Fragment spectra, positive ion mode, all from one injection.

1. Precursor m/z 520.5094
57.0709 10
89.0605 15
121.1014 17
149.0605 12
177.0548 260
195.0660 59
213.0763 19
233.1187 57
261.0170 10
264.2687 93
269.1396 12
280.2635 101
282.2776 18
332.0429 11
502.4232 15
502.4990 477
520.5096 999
Likely formula C34H67NO3 ([M+H-H2O]+, ion C34H66NO2+). A better scan would help confirm this. RT = 24.9 min.
Fragment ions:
- 264.2687 = C18H34N+
- 280.2635 = C18H34NO+
- 502.4990 = C34H64NO+
- 520.5096 = C34H66NO2+ (precursor)

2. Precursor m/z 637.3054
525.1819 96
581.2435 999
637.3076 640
Tentative composition C33H51O8P2+. Another ion of the same compound would help confirm this. RT = 25.0 min.
Fragment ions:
- 525.1819 = C25H35O8P2+
- 581.2435 = C29H43O8P2+
- 637.3076 = C33H51O8P2+ (precursor)

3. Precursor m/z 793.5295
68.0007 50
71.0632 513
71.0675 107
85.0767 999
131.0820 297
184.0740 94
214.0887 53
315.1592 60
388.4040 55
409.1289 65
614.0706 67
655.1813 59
Small ions: 131.0820 C5H11N2O2+, 85.0767 C4H9N2+. RT = 25.1 min

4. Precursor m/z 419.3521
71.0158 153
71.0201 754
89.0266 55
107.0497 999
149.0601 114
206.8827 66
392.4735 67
Tentative composition C27H47O3+. RT = 25.1 min.
Fragment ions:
- 107.0497 = C7H7O+
- 149.0601 = C9H9O2+
Chance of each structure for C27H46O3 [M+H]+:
- octadecyl 3-(4-hydroxyphenyl)propanoate, CCCCCCCCCCCCCCCCCCOC(=O)CCc1ccc(O)cc1: 17%
- 21-(4-hydroxyphenyl)henicosanoic acid, O=C(O)CCCCCCCCCCCCCCCCCCCCc1ccc(O)cc1: 8%
- 3-(4-hydroxyphenyl)propyl octadecanoate, CCCCCCCCCCCCCCCCCC(=O)OCCCc1ccc(O)cc1: 6%
- 3-(4-octadecoxyphenyl)propanoic acid, CCCCCCCCCCCCCCCCCCOc1ccc(CCC(=O)O)cc1: 4%
- something else: 65%

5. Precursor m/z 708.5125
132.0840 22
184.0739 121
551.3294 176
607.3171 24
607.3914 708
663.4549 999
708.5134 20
Losses from the precursor: C2H7N to 663.4549. Tentative formulas, best first: C44H71NO4P+, score 0.13. RT = 25.2 min

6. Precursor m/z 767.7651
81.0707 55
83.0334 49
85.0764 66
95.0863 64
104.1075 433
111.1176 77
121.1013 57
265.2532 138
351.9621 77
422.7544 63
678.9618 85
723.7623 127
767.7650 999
Small ions: 121.1013 C9H13+, 111.1176 C8H15+, 104.1075 C5H14NO+, 95.0863 C7H11+, 85.0764 C4H9N2+, 81.0707 C6H9+. RT = 25.4 min

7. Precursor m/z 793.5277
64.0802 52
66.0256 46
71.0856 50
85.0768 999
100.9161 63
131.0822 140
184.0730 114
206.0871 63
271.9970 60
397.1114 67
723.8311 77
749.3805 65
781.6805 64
Small ions: 131.0822 C5H11N2O2+, 85.0768 C4H9N2+. RT = 25.5 min

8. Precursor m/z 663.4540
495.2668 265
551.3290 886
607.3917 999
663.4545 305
Likely Tris(2,4-di-tert-butylphenyl)phosphate, CC(C)(C)c1ccc(OP(=O)(Oc2ccc(C(C)(C)C)cc2C(C)(C)C)Oc2ccc(C(C)(C)C)cc2C(C)(C)C)c(C(C)(C)C)c1 (C42H63O4P, [M+H]+). RT = 25.5 min.
Fragment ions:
- 495.2668 = C30H40O4P+
- 551.3290 = C34H48O4P+
- 607.3917 = C38H56O4P+
- 663.4545 = C42H64O4P+ (precursor)
Chance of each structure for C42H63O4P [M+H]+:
- Tris(2,4-di-tert-butylphenyl)phosphate, CC(C)(C)c1ccc(OP(=O)(Oc2ccc(C(C)(C)C)cc2C(C)(C)C)Oc2ccc(C(C)(C)C)cc2C(C)(C)C)c(C(C)(C)C)c1: 78%
- something else: 22%

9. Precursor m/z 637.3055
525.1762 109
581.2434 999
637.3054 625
Tentative composition C33H51O8P2+. Another ion of the same compound would help confirm this. RT = 25.7 min.
Fragment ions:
- 581.2434 = C29H43O8P2+
- 637.3054 = C33H51O8P2+ (precursor)

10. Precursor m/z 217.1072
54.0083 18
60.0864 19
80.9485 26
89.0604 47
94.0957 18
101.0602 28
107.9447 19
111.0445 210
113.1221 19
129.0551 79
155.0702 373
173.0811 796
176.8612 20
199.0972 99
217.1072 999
Likely formula C10H16O5 ([M+H]+, ion C10H17O5+). A better scan would help confirm this. RT = 25.9 min.
Fragment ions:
- 89.0604 = C4H9O2+
- 111.0445 = C6H7O2+
- 129.0551 = C6H9O3+
- 155.0702 = C8H11O3+
- 173.0811 = C8H13O4+
- 199.0972 = C10H15O4+
- 217.1072 = C10H17O5+ (precursor)
Chance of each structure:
- Lactone G (AA-DEG), O=C1CCCCC(=O)OCCOCCO1 as [M+H]+: 23%
- bis(2-hydroxyethyl) hexanedioate, O=C(CCCCC(=O)OCCO)OCCO as [M+H-H2O]+: 4%
- something else: 73%

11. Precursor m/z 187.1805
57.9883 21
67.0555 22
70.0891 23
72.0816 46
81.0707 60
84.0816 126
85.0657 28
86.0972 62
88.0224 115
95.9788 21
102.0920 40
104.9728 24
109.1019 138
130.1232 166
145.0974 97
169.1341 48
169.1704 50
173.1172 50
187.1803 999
Likely formula C10H22N2O ([M+H]+, ion C10H23N2O+). RT = 25.9 min.
Fragment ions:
- 72.0816 = C4H10N+
- 81.0707 = C6H9+
- 84.0816 = C5H10N+
- 85.0657 = C5H9O+
- 86.0972 = C5H12N+
- 102.0920 = C5H12NO+
- 109.1019 = C8H13+
- 130.1232 = C7H16NO+
- 169.1704 = C10H21N2+
- 187.1803 = C10H23N2O+ (precursor)

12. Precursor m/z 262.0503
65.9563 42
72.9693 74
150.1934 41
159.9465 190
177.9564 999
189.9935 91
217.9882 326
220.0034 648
Reads as inorganic or metal-containing ion. RT = 25.9 min

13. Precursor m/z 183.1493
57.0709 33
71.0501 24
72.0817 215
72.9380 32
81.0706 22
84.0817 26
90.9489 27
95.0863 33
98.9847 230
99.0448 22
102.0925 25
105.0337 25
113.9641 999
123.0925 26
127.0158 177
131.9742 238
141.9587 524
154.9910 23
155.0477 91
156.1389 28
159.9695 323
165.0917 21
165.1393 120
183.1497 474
Tentative composition C10H19N2O+. Some main peaks are unassigned, so the spectrum may be mixed. RT = 25.9 min

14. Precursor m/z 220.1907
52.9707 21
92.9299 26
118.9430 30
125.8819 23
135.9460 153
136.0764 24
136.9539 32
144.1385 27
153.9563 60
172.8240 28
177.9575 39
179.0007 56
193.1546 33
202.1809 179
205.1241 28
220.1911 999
Tentative composition C11H26NO3+. RT = 25.9 min

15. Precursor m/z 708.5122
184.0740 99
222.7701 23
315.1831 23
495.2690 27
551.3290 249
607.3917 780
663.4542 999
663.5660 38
Losses from the precursor: C2H7N to 663.4542. Tentative formulas, best first: C44H71NO4P+, score 0.15. RT = 26.1 min

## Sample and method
Mass spectrometer: Q Exactive
Sample metadata: material: lipid standard mix; run type: standard
Title: MetaboLights MTBLS378 - GNPS FDR-controlled metabolite annotation for high-resolution imaging mass spectrometry imaging MS (LC-MS assay)
